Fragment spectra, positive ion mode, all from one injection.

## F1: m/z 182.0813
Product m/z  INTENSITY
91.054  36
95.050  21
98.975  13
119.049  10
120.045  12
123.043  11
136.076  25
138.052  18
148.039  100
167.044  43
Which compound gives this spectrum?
[M+H]+ of C9H11NO3; best candidate, uncertain: Tyrosine, NC(Cc1ccc(O)cc1)C(=O)O. This scan alone may not settle the call. Elutes at 0.4 min.
Possible structures for C9H11NO3 [M+H]+ (probability): Tyrosine, NC(Cc1ccc(O)cc1)C(=O)O 0.62 | other 0.38
Annotated peaks: 148.039 C8H6NO2+ (CH6O lost) | 136.076 C8H10NO+ (CH2O2 lost) | 120.045 C7H6NO+ (C2H6O2 lost) | 119.049 C8H7O+ (CH5NO2 lost) | 95.050 C6H7O+ (C3H5NO2 lost) | 91.054 C7H7+ (C2H5NO3 lost)

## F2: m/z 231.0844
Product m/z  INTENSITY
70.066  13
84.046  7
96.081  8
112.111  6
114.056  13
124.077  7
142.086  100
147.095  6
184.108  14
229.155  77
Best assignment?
Fragments with one fitting formula: 84.046 C4H6NO+, 70.066 C4H8N+. Elutes at 0.4 min.

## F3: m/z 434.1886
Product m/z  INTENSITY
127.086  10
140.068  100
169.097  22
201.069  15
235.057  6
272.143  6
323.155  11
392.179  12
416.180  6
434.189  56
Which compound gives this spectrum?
C17H32N5O4S2+; most likely C17H31N5O4S2 as [M+H]+. No structure assigned. This scan alone may not settle the call. Elutes at 0.5 min.
Annotated peaks: 434.189 C17H32N5O4S2+ precursor | 416.180 C17H30N5O3S2+ (H2O lost) | 392.179 C15H30N5O3S2+ (C2H2O lost) | 169.097 C8H13N2O2+ | 127.086 C6H11N2O+

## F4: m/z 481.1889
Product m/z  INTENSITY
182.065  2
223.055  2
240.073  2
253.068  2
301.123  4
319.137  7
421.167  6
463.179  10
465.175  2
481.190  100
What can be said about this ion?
C18H34NaO13+; most likely C18H34O13 as [M+Na]+. No structure assigned. This scan alone may not settle the call. Elutes at 0.5 min.
Annotated peaks: 481.190 C18H34NaO13+ precursor | 463.179 C18H32NaO12+ (H2O lost) | 421.167 C16H30NaO11+ (C2H4O2 lost) | 319.137 C12H24NaO8+ (C6H10O5 lost)

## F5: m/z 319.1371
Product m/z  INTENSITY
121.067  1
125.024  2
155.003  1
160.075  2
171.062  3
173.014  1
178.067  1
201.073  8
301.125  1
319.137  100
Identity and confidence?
Ion formula probably C12H24NaO8+. Elutes at 0.5 min.
Annotated peaks: 319.137 C12H24NaO8+ precursor | 301.125 C12H22NaO7+ (H2O lost) | 201.073 C7H14NaO5+ (C5H10O3 lost) | 171.062 C6H12NaO4+ (C6H12O4 lost) | 125.024 C6H5O3+ (C6H19NaO5 lost) | 121.067 C8H9O+ (C4H15NaO7 lost)

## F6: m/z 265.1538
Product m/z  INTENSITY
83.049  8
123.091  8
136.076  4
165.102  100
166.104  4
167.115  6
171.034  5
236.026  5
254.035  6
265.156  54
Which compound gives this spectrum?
Formula candidates: C14H21N2O3+ (score 0.09, explains 57%). Elutes at 0.9 min.

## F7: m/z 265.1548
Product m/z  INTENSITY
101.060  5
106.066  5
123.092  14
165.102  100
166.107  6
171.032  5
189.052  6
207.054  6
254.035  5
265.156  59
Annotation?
Formula candidates: C14H21N2O3+ (score 0.27, explains 63%). Elutes at 1.0 min.

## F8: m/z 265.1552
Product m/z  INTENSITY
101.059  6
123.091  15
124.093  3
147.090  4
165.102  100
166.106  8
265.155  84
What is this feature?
Formula candidates: C14H21N2O3+ (score 0.50, explains 77%). The first would be C14H20N2O3 as [M+H]+. Under C14H21N2O3+: fragment formulas: 165.102 C9H13N2O+, 123.091 C7H11N2+, 101.059 C5H9O2+. Elutes at 1.1 min.

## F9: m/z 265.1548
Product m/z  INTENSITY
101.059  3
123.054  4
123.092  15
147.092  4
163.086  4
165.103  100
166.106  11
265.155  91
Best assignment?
Formula candidates: C14H21N2O3+ (score 0.42, explains 71%). Elutes at 1.1 min.

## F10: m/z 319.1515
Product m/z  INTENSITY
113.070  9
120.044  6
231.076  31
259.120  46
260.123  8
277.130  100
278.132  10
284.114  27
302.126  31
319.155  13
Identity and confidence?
Ion formula probably C14H19N6O3+. Elutes at 2.8 min.
Annotated peaks: 319.155 C14H19N6O3+ precursor | 302.126 C14H16N5O3+ (NH3 lost) | 284.114 C14H14N5O2+ (H2O + NH3 lost) | 277.130 C13H17N4O3+ (CH2N2 lost) | 259.120 C13H15N4O2+ (CH4N2O lost) | 231.076 C12H11N2O3+ (C2H8N4 lost) | 120.044 C7H6NO+ (C7H13N5O2 lost)

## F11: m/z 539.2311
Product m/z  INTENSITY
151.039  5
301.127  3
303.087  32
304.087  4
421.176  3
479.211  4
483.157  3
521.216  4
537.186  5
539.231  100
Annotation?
Mass differences fit H2O to 521.216, C2H4O2 to 479.211. Elutes at 2.8 min.

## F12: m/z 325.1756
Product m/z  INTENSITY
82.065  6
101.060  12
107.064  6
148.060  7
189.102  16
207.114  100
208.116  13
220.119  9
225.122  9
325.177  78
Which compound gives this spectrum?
Formula candidates: C16H25N2O5+ (score 0.19, explains 85%). Elutes at 2.8 min.

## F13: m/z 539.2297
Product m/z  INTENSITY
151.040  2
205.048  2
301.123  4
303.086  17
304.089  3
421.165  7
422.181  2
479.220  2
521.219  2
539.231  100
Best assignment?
Mass differences fit H2O to 521.219. Formula candidates: C25H35N2O11+ (score 0.10, explains 94%). Elutes at 2.8 min.

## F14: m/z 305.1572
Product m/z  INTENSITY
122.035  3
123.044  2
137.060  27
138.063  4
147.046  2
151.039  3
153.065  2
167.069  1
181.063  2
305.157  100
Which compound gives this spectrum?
[M+Na]+ of C12H26O7; best candidate, uncertain: Hexaethylene glycol, OCCOCCOCCOCCOCCOCCO. Another ion of the same compound would help confirm this. Elutes at 2.9 min.
Annotated peaks: 305.157 C12H26NaO7+ precursor | 137.060 C8H9O2+ (C4H17NaO5 lost)

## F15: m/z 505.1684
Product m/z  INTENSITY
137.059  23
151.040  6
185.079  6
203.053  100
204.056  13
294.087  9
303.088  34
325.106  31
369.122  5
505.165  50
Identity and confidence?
[M+Na]+ of C23H30O11; a weak lead is Hovetrichoside A, COc1cc(C(CO)C(OC2OC(CO)C(O)C(O)C2O)c2ccc(O)c(OC)c2)ccc1O or something close to it. Elutes at 2.9 min.
Possible structures for C23H30O11 [M+Na]+ (probability): Hovetrichoside A, COc1cc(C(CO)C(OC2OC(CO)C(O)C(O)C2O)c2ccc(O)c(OC)c2)ccc1O 0.59 | other 0.41
Annotated peaks: 505.165 C23H30NaO11+ precursor | 369.122 C17H21O9+ (C6H9NaO2 lost) | 325.106 C17H18NaO5+ (C6H12O6 lost) | 203.053 C6H12NaO6+ | 185.079 C7H14NaO4+ | 151.040 C8H7O3+

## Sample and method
Organism: Homo sapiens
Mass spectrometer: maXis
Study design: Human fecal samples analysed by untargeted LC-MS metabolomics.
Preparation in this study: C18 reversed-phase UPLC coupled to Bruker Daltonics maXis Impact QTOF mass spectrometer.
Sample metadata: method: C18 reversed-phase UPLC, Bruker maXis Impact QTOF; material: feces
Dataset: ONR - Human- QTOF
Accession: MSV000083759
